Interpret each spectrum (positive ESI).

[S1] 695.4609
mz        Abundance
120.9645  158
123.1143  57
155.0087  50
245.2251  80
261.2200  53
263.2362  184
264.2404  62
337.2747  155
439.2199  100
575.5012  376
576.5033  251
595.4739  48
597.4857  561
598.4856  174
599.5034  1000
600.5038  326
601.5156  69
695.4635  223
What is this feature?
Ion formula C37H69NaO8P+; adduct and structure open. RT = 12.0 min

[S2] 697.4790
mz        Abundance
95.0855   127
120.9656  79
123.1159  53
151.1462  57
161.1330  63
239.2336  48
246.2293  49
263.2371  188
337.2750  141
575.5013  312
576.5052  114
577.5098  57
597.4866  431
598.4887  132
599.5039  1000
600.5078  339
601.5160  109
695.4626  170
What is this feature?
Ion C39H70O8P+, likely [M+H]+ of C39H69O8P; structure open. Class: Glycerophospholipids. RT = 12.1 min.
Peaks: 601.5160: C39H69O4+ (HO4P lost); 599.5039: C39H67O4+ (H3PO4 lost); 597.4866: C39H65O4+ (H5O4P lost); 575.5013: C37H67O4+; 263.2371: C18H31O+; 161.1330: C12H17+; 123.1159: C9H15+; 95.0855: C7H11+

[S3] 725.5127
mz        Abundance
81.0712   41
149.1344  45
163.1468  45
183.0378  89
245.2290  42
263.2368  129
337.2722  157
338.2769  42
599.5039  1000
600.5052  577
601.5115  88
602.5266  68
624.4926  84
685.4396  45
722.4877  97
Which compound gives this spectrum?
Ion formula probably C39H75NaO8P+. RT = 12.2 min

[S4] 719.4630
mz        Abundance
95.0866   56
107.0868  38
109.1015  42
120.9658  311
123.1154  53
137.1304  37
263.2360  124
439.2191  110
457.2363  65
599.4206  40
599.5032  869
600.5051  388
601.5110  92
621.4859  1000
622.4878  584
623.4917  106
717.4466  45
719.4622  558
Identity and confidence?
Ion formula C39H69NaO8P+; adduct and structure open. Another ion of the same compound would help confirm this. RT = 12.4 min

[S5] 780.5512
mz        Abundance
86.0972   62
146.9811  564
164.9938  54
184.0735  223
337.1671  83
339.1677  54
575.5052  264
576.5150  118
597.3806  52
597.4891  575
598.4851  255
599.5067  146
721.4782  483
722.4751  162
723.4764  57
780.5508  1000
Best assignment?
Ion C42H80NNaO8P+, likely [M+Na]+ of C42H80NO8P; structure open. Class: Glycerophospholipids. RT = 12.5 min.
Peaks: 780.5508: C42H80NNaO8P+ precursor; 722.4751: C38H70NNaO8P+ (C4H10 lost); 721.4782: C39H71NaO8P+ (C3H9N lost); 597.4891: C39H65O4+; 576.5150: C40H66NO+; 146.9811: C2H5NaO4P+; 86.0972: C5H12N+

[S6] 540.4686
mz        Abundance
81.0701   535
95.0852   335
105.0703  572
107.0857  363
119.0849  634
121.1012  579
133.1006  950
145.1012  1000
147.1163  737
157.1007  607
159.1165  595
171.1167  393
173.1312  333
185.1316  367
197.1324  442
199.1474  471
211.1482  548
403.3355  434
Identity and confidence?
Fragments with one fitting formula: 171.1167 C13H15+, 159.1165 C12H15+, 157.1007 C12H13+, 147.1163 C11H15+, 145.1012 C11H13+, 133.1006 C10H13+, 121.1012 C9H13+, 119.0849 C9H11+, 107.0857 C8H11+, 105.0703 C8H9+, 95.0852 C7H11+, 81.0701 C6H9+. RT = 12.9 min

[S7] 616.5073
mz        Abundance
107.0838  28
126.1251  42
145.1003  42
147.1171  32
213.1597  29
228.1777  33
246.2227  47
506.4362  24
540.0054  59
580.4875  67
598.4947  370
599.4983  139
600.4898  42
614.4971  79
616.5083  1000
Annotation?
Losses from the precursor: H2O to 598.4947. Fragments with one fitting formula: 147.1171 C11H15+, 145.1003 C11H13+. RT = 12.9 min

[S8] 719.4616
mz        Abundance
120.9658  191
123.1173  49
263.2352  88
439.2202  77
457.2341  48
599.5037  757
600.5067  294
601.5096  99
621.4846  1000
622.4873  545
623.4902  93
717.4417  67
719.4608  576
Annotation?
Ion formula C39H69NaO8P+; adduct and structure open. Another ion of the same compound would help confirm this. RT = 13.0 min

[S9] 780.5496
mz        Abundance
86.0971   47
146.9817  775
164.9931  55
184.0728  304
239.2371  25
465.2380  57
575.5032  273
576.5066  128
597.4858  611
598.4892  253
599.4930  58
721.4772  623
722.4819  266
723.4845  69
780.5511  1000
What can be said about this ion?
Ion C42H80NNaO8P+, likely [M+Na]+ of C42H80NO8P; structure open. Class: Glycerophospholipids. RT = 13.1 min.
Peaks: 780.5511: C42H80NNaO8P+ precursor; 721.4772: C39H71NaO8P+ (C3H9N lost); 575.5032: C37H67O4+; 465.2380: C23H39NaO6P+; 164.9931: C2H7NaO5P+; 146.9817: C2H5NaO4P+; 86.0971: C5H12N+

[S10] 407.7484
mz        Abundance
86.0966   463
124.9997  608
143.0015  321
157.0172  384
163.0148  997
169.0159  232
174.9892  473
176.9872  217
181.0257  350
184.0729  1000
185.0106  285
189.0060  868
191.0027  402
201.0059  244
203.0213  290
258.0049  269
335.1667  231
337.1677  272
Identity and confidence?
Fragments with one fitting formula: 86.0966 C5H12N+. RT = 13.2 min

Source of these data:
Source given for the study: food metagenome
Instrument: maXis
Study design: Untargeted LC-MS/MS metabolomics of non-fermented liquid foods and beverages such as sauces, juices, milks and sodas, from the Global FoodOmics project. Samples are ethanol extracts of diverse food items, with blanks and a standard mix as controls.
Sample: material: Carrot_juice; method: C18 RP-UHPLC, positive mode, maXis Impact; extract: ethanol
Data set: GFOP - Food - Plate8 normalLQ
